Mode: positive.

spec = Spectrum(spectrum_id="S1", charge="1+", parent_mz=386.2177, data={354.1918: (100, "C18H28NO6+ (CH4O lost)"), 88.0394: (86, "C3H6NO2+"), 203.1069: (48, "C13H15O2+ (C6H17NO5 lost)"), 175.1119: (40, "C12H15O+"), 95.0856: (29, "C7H11+"), 202.1227: (17, "C13H16NO+ (C6H16O6 lost)"), 235.1331: (16, "C14H19O3+ (C5H13NO4 lost)"), 294.1697: (16, "C16H24NO4+ (C3H8O3 lost)"), 207.1381: (15, "C13H19O2+ (C6H13NO5 lost)"), 155.1069: (14, "C9H15O2+"), 85.0649: (14, "C5H9O+"), 322.1654: (13, "C17H24NO5+ (C2H8O2 lost)"), 351.1443: 9, 262.1435: 9})
Assignment: Ion C19H32NO7+, likely [M+H]+ of C19H31NO7; structure open. Confidence 0.81. Observed at 5.3 min.

spec = Spectrum(spectrum_id="S2", charge="1+", parent_mz=381.1546, data={381.1553: (100, "precursor"), 363.1456: 72, 317.1387: (65, "C18H21O5+ (CH2O2 + H2O lost)"), 303.1231: (51, "C17H19O5+ (C2H6O3 lost)"), 275.1283: (43, "C16H19O4+ (C3H6O4 lost)"), 345.1339: (43, "C19H21O6+ (2 H2O lost)"), 285.1122: (42, "C17H17O4+ (C2H8O4 lost)"), 215.1072: (42, "C14H15O2+ (C5H10O6 lost)"), 257.1165: (42, "C16H17O3+ (C3H8O5 lost)"), 271.1330: (40, "C17H19O3+ (C2H6O5 lost)"), 229.1218: (38, "C15H17O2+ (C4H8O6 lost)"), 243.1014: (38, "C15H15O3+ (C4H10O5 lost)"), 173.0965: (38, "C12H13O+"), 335.1498: (37, "C18H23O6+ (CH2O2 lost)")})
Assignment: Ion C19H25O8+, likely [M+H]+ of C19H24O8; structure open. Confidence 0.92. Observed at 5.5 min.

spec = Spectrum(spectrum_id="S3", charge="1+", parent_mz=351.1440, data={351.1447: (100, "precursor"), 150.0778: 86, 333.1339: (42, "C18H21O6+ (H2O lost)"), 287.1283: (40, "C17H19O4+ (CH2O2 + H2O lost)"), 305.1390: (34, "C17H21O5+ (CH2O2 lost)"), 259.1315: 30, 333.1717: 27, 315.1222: (26, "C18H19O5+ (2 H2O lost)"), 287.1639: 26, 273.1133: 25, 315.1593: 25, 245.1167: (24, "C15H17O3+ (C3H6O4 lost)"), 130.0864: 23, 199.1118: (23, "C14H15O+ (C4H8O6 lost)")})
Assignment: Ion C18H23O7+, likely [M+H]+ of C18H22O7; structure open. Confidence 0.87. Observed at 5.2 min.

spec = Spectrum(spectrum_id="S4", charge="1+", parent_mz=395.1700, data={395.1693: (100, "precursor"), 377.1615: 55, 331.1546: (52, "C19H23O5+ (CH2O2 + H2O lost)"), 359.1494: (38, "C20H23O6+ (2 H2O lost)"), 299.1277: (37, "C18H19O4+ (C2H8O4 lost)"), 271.1335: (36, "C17H19O3+ (C3H8O5 lost)"), 317.1387: (36, "C18H21O5+ (C2H6O3 lost)"), 349.1659: (35, "C19H25O6+ (CH2O2 lost)"), 285.1486: (33, "C18H21O3+ (C2H6O5 lost)"), 363.1493: 30, 313.1432: (30, "C19H21O4+ (CH6O4 lost)"), 243.1380: (30, "C16H19O2+ (C4H8O6 lost)"), 289.1437: (27, "C17H21O4+ (C3H6O4 lost)"), 335.1499: (27, "C18H23O6+ (C2H4O2 lost)")})
Assignment: Ion C20H27O8+, likely [M+H]+ of C20H26O8; structure open. Confidence 0.96. Observed at 5.6 min.

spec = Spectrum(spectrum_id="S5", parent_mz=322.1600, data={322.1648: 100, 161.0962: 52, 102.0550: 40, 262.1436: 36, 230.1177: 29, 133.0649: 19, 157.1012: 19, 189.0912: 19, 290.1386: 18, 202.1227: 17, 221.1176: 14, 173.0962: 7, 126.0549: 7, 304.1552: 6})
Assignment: Small ions: 126.0549 C6H8NO2+, 102.0550 C4H8NO2+. Observed at 5.6 min.

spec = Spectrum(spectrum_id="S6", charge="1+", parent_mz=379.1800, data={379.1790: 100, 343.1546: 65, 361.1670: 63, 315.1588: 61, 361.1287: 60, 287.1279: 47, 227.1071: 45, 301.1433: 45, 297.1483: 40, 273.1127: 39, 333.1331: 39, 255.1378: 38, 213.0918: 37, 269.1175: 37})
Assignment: Reads as calcium adduct ion (CaC16H34NO4Cl+). Confidence 0.53. Observed at 5.5 min.

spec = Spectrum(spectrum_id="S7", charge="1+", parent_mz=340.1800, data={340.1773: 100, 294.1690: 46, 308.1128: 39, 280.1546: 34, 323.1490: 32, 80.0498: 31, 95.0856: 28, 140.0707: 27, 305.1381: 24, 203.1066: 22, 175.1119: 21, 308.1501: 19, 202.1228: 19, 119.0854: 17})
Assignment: Reads as calcium adduct ion (CaC17H29N2ONa+). Confidence 0.53. Observed at 5.6 min.

spec = Spectrum(spectrum_id="S8", charge="1+", parent_mz=212.1758, data={170.1541: (100, "C10H20NO+ (CH2N2 lost)"), 212.1760: (76, "precursor"), 152.1435: (41, "C10H18N+ (CH4N2O lost)"), 171.1495: (6, "C9H19N2O+ (C2H3N lost)"), 110.0966: 2})
Assignment: Ion C11H22N3O+, likely [M+H]+ of C11H21N3O; structure open. Confidence 0.82. Observed at 5.5 min.

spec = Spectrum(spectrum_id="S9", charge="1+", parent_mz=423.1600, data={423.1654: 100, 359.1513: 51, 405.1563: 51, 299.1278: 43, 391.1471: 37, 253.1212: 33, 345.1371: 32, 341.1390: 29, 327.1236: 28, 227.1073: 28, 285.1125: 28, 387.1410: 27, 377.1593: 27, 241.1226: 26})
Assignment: Reads as calcium adduct ion (CaC16H33NO7S+). Confidence 0.82. Observed at 5.1 min.

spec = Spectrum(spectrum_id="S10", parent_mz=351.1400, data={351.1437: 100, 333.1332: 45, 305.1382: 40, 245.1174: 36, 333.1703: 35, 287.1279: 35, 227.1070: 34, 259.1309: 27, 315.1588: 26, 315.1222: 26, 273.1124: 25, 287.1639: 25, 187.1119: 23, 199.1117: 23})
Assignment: Reads as calcium adduct ion (CaC18H28O2Cl+). Confidence 0.52. Observed at 5.6 min.

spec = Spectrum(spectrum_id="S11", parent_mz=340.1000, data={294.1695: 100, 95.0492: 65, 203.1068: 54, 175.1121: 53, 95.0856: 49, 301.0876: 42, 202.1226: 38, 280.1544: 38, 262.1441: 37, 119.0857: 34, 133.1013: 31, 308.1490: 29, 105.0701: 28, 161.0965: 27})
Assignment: Small ions: 133.1013 C10H13+, 119.0857 C9H11+, 105.0701 C8H9+, 95.0856 C7H11+, 95.0492 C6H7O+. Observed at 5.4 min.

spec = Spectrum(spectrum_id="S12", charge="1+", parent_mz=243.0877, data={243.0878: (100, "precursor"), 172.0871: (16, "C10H10N3+ (C2HNO2 lost)"), 216.0772: (15, "C11H10N3O2+ (HCN lost)"), 200.0820: (3, "C11H10N3O+ (HNCO lost)"), 198.0661: (2, "C11H8N3O+ (CH3NO lost)"), 123.0804: 2, 165.0913: 1, 183.1018: 1, 218.0923: 1, 174.1029: 1, 197.1171: 1, 179.1070: 1, 169.0861: 1, 151.0757: 1})
Assignment: [M+H]+ of C12H10N4O2; probably lumichrome, Cc1cc2nc3[nH]c(=O)[nH]c(=O)c3nc2cc1C or a near isomer. Likely class: Pteridines and derivatives. Confidence 0.89. Observed at 5.2 min.

spec = Spectrum(spectrum_id="S13", charge="1+", parent_mz=296.1851, data={296.1855: (100, "precursor"), 203.1068: (16, "C13H15O2+ (C3H11NO2 lost)"), 175.1119: (15, "C12H15O+ (C4H11NO3 lost)"), 187.1119: (12, "C13H15O+ (C3H11NO3 lost)"), 95.0856: (11, "C7H11+"), 204.1385: (8, "C13H18NO+ (C3H8O3 lost)"), 207.1382: (7, "C13H19O2+ (C3H7NO2 lost)"), 119.0856: (7, "C9H11+ (C7H15NO4 lost)"), 264.1594: (7, "C15H22NO3+ (CH4O lost)"), 159.1171: (7, "C12H15+ (C4H11NO4 lost)"), 145.1013: 6, 133.1013: (6, "C10H13+ (C6H13NO4 lost)"), 85.0650: (6, "C5H9O+"), 94.0652: 5})
Assignment: Ion formula probably C16H26NO4+. This spectrum alone may not be enough to confirm it. Confidence 0.56. Observed at 5.4 min.

spec = Spectrum(spectrum_id="S14", charge="1+", parent_mz=358.2015, data={358.2018: (100, "precursor"), 148.1122: (86, "C10H14N+"), 86.0965: (35, "C5H12N+"), 199.1806: 18, 323.1494: 6, 323.1193: 6, 227.1764: 6, 277.1434: (4, "C16H21O4+ (C5H7N lost)"), 295.1176: 4, 305.1372: 4, 341.1224: 4, 217.0863: 3, 263.0914: 3, 277.1071: 3})
Assignment: Ion formula C21H28NO4+; adduct and structure open. A better scan would help confirm this. Confidence 0.97. Observed at 5.1 min.

spec = Spectrum(spectrum_id="S15", charge="1+", parent_mz=339.2646, data={141.0911: (100, "C8H13O2+ (C11H22N2O lost)"), 339.2654: (73, "precursor"), 81.0701: (44, "C6H9+"), 109.0649: (42, "C7H9O+"), 114.0915: (29, "C6H12NO+"), 131.1180: (27, "C6H15N2O+"), 99.0805: (23, "C6H11O+"), 271.2017: (16, "C14H27N2O3+ (C5H8 lost)"), 321.1345: 10, 275.1284: 10, 261.1113: 8, 199.1806: (8, "C11H23N2O+ (C8H12O2 lost)"), 303.1231: 7, 173.0964: (7, "C12H13O+ (C7H22N2O2 lost)")})
Assignment: Ion formula probably C19H35N2O3+. Confidence 0.72. Observed at 5.1 min.

spec = Spectrum(spectrum_id="S16", charge="1+", parent_mz=453.1753, data={453.1783: (100, "precursor"), 218.9577: 76, 153.0554: (49, "C8H9O3+"), 105.0700: (44, "C8H9+"), 81.0339: (42, "C5H5O+"), 371.1501: (40, "C21H23O6+ (CH6O4 lost)"), 127.0393: (40, "C6H7O3+"), 357.1345: (39, "C20H21O6+ (C2H8O4 lost)"), 139.0307: 39, 435.1685: 36, 389.1617: 35, 329.1398: 35, 311.1268: (34, "C19H19O4+ (C3H10O6 lost)"), 417.1550: (33, "C22H25O8+ (2 H2O lost)")})
Assignment: Ion formula probably C22H29O10+. Confidence 0.83. Observed at 5.3 min.

spec = Spectrum(spectrum_id="S17", charge="1+", parent_mz=362.1574, data={362.1591: (100, "precursor"), 326.1962: 21, 266.1751: (10, "C15H24NO3+ (C2HNaO3 lost)"), 138.0527: (6, "C5H9NNaO2+"), 330.1089: 5, 244.0737: 4, 206.1543: (4, "C13H20NO+ (C4H5NaO5 lost)"), 286.1410: (3, "C15H21NNaO3+ (C2H4O3 lost)"), 244.1305: (3, "C13H19NNaO2+ (C4H6O4 lost)"), 318.1673: (3, "C16H25NNaO4+ (CO2 lost)"), 88.0395: (3, "C3H6NO2+"), 203.1045: (3, "C11H16NaO2+ (C6H9NO4 lost)"), 308.1852: 3, 80.0497: (2, "C5H6N+")})
Assignment: Ion formula probably C17H25NNaO6+. This ion alone may not settle the call. Confidence 0.90. Observed at 5.1 min.

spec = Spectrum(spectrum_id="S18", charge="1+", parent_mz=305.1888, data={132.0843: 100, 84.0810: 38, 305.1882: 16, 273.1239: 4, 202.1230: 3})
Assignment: Formula candidates: C14H29N2O3S+ (66% of fragment height). Small ions: 84.0810 C5H10N+. Possible markers: 84.0810 (lysine or pipecolate immonium). Observed at 5.0 min.

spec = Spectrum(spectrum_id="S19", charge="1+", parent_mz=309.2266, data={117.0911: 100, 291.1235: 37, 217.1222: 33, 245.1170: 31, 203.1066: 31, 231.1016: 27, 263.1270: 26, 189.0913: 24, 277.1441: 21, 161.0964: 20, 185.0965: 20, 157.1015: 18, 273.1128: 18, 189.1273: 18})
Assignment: Ion C15H33O6+, likely [M+H]+ of C15H32O6; structure open. Much of the strong signal is not assigned to this ion. Observed at 5.4 min.

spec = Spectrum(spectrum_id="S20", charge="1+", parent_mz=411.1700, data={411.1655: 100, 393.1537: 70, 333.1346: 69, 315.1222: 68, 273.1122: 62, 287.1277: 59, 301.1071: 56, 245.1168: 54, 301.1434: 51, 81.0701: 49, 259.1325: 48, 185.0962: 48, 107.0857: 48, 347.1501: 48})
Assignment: Reads as calcium adduct ion (CaC16H34NO6Cl+). Confidence 0.74. Observed at 5.6 min.

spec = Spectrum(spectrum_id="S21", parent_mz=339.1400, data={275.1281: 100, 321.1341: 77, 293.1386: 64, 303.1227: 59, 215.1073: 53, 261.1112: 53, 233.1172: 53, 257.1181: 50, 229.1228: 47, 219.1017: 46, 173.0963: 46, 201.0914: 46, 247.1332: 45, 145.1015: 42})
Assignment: Reads as calcium adduct ion (CaC17H28O2Cl+). Confidence 0.63. Observed at 5.0 min.

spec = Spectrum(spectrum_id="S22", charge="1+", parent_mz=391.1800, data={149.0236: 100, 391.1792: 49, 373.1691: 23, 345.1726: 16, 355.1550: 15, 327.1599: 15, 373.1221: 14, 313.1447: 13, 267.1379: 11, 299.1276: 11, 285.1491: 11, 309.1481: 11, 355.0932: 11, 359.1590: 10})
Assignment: Precursor loses H2O to 373.1691. Observed at 5.4 min.

spec = Spectrum(spectrum_id="S23", charge="1+", parent_mz=171.1493, data={171.1493: (100, "precursor"), 89.0710: (70, "C3H9N2O+ (C6H10 lost)"), 83.0857: (13, "C6H11+ (C3H8N2O lost)"), 93.0699: (8, "C7H9+ (C2H10N2O lost)"), 111.0806: (5, "C7H11O+ (C2H8N2 lost)"), 97.0649: (4, "C6H9O+ (C3H10N2 lost)"), 135.1169: 3, 88.9526: 2, 111.0440: 2, 95.0857: 2, 156.0934: 2, 139.0754: 2})
Assignment: Ion C9H19N2O+, likely [M+H]+ of C9H18N2O; structure open. Confidence 0.88. Observed at 5.6 min.
Chance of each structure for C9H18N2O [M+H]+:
3-Cyclohexyl-1,1-dimethylurea, CN(C)C(=O)NC1CCCCC1 (24%)
1-Cyclohexyl-3-ethylurea, CCNC(=O)NC1CCCCC1 (5%)
none of these (71%)

spec = Spectrum(spectrum_id="S24", charge="1+", parent_mz=427.1600, data={199.0429: 100, 342.9738: 54, 127.0391: (51, "C6H7O3+"), 217.0534: 40, 331.1174: (33, "C18H19O6+ (C2H8O4 lost)"), 303.1225: (33, "C17H19O5+ (C3H8O5 lost)"), 83.0493: (33, "C5H7O+"), 317.1388: (31, "C18H21O5+ (C2H6O5 lost)"), 271.1314: 31, 289.1075: (31, "C16H17O5+ (C4H10O5 lost)"), 377.1210: 30, 363.1466: 30, 349.1276: (30, "C18H21O7+ (C2H6O3 lost)"), 285.1125: (28, "C17H17O4+ (C3H10O6 lost)")})
Assignment: Ion C20H27O10+, likely [M+H]+ of C20H26O10; structure open. Confidence 0.85. Observed at 5.6 min.

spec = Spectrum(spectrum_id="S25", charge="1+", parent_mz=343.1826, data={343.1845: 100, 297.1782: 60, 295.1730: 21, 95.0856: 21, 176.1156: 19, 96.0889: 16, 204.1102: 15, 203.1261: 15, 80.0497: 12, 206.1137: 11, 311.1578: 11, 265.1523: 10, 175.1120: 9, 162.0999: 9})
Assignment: Precursor loses CH4O to 311.1578, CH2O2 to 297.1782. Small ions: 95.0856 C7H11+, 80.0497 C5H6N+. Observed at 5.1 min.

spec = Spectrum(spectrum_id="S26", charge="1+", parent_mz=293.1857, data={180.1021: (100, "C10H14NO2+ (C6H11NO lost)"), 86.0966: (88, "C5H12N+"), 120.0809: (73, "C8H10N+ (C8H15NO3 lost)"), 275.1366: 9, 293.1856: (6, "precursor"), 247.1319: 6, 163.0754: (6, "C10H11O2+ (C6H14N2O lost)"), 187.1117: (5, "C13H15O+ (C3H10N2O2 lost)"), 229.1225: (4, "C15H17O2+ (CH8N2O lost)"), 173.0963: (4, "C12H13O+ (C4H12N2O2 lost)"), 136.0758: 4, 121.0649: 4, 215.1071: 4, 201.0907: 3})
Assignment: [M+H]+ of C16H24N2O3; a weak lead is COC(=O)C(Cc1ccccc1)NC(=O)C(N)CC(C)C or something close to it. Confidence 0.52. Observed at 5.3 min.
Chance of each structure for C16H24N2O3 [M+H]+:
COC(=O)C(Cc1ccccc1)NC(=O)C(N)CC(C)C (39%)
none of these (61%)

spec = Spectrum(spectrum_id="S27", charge="1+", parent_mz=423.1649, data={423.1669: (100, "precursor"), 405.1514: 41, 359.1501: (38, "C20H23O6+ (CH2O2 + H2O lost)"), 345.1343: (34, "C19H21O6+ (C2H6O3 lost)"), 341.1396: (32, "C20H21O5+ (CH6O4 lost)"), 391.1440: 27, 327.1232: (27, "C19H19O5+ (C2H8O4 lost)"), 285.1122: (26, "C17H17O4+ (C4H10O5 lost)"), 377.1596: (25, "C20H25O7+ (CH2O2 lost)"), 271.1324: (23, "C17H19O3+ (C4H8O6 lost)"), 253.1232: (22, "C17H17O2+ (C4H10O7 lost)"), 215.1067: (22, "C14H15O2+"), 313.1432: (22, "C19H21O4+ (C2H6O5 lost)"), 373.1291: (22, "C20H21O7+ (CH6O2 lost)")})
Assignment: Ion C21H27O9+, likely [M+H]+ of C21H26O9; structure open. Confidence 0.87. Observed at 5.5 min.

spec = Spectrum(spectrum_id="S28", charge="1+", parent_mz=377.1595, data={361.1677: 100, 315.1592: (85, "C19H23O4+ (CH2O3 lost)"), 333.1335: (80, "C18H21O6+ (C2H4O lost)"), 361.1292: (77, "C19H21O7+ (CH4 lost)"), 315.1231: (69, "C18H19O5+ (C2H6O2 lost)"), 347.1605: 57, 255.1384: (56, "C17H19O2+ (C3H6O5 lost)"), 343.1524: 56, 347.1252: 55, 287.1291: 51, 227.1065: (51, "C15H15O2+ (C5H10O5 lost)"), 269.1533: (50, "C18H21O2+ (C2H4O5 lost)"), 273.1124: (50, "C16H17O4+ (C4H8O3 lost)"), 213.1274: (47, "C15H17O+ (C5H8O6 lost)")})
Assignment: Ion formula C20H25O7+; adduct and structure open. Confidence 0.96. Observed at 5.1 min.

spec = Spectrum(spectrum_id="S29", parent_mz=379.1400, data={379.1379: (100, "precursor"), 361.1664: 42, 315.1592: 39, 343.1550: 33, 333.1336: (31, "C18H21O6+ (CH2O2 lost)"), 297.1483: 31, 361.1281: (30, "C19H21O7+ (H2O lost)"), 255.1375: (27, "C17H19O2+ (C2H4O6 lost)"), 301.1439: (26, "C18H21O4+ (CH2O4 lost)"), 287.1283: (25, "C17H19O4+ (C2H4O4 lost)"), 301.1078: (23, "C17H17O5+ (C2H6O3 lost)"), 199.1118: (22, "C14H15O+ (C5H8O7 lost)"), 333.1710: 22, 227.1068: (21, "C15H15O2+ (C4H8O6 lost)")})
Assignment: Ion formula probably C19H23O8+. Confidence 0.81. Observed at 5.5 min.

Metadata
Source given for the study: environmental samples
MS platform: Q Exactive
Preparation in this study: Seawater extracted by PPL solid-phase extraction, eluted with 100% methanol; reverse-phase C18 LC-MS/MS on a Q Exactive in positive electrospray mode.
Latitude and longitude as deposited: 34.85 N, 121.55 W
Material: seawater dissolved organic matter
Extract: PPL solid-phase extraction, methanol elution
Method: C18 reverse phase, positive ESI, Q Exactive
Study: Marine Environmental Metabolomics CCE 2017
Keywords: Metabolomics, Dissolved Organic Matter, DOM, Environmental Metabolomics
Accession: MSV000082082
